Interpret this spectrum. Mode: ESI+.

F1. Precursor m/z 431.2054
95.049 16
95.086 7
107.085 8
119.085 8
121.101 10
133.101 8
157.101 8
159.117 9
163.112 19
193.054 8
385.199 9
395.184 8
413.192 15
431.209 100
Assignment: Precursor loses 2 H2O to 395.184, CH2O2 to 385.199. Low-mass fragments fit 163.112 C11H15O+, 159.117 C12H15+, 157.101 C12H13+, 133.101 C10H13+, 121.101 C9H13+, 119.085 C9H11+, 107.085 C8H11+, 95.086 C7H11+, 95.049 C6H7O+. Ranked ion formulas (unconfirmed): C22H32NaO7+ (86% of fragment height). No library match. Eluted at 7.8 min.

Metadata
Source given for the study: environmental samples
Mass spectrometer: Q Exactive
Preparation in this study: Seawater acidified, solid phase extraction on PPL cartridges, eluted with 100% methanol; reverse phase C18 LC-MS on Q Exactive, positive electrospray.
This injection: material: dissolved organic matter from seawater (PPL extract); extract: solid phase extraction (PPL), methanol; method: C18 reverse phase, Q Exactive, positive ESI; setting: oxycline
Dataset: Lab ETNP 2017 and 2018
Tags: DOM, marine metabolomes
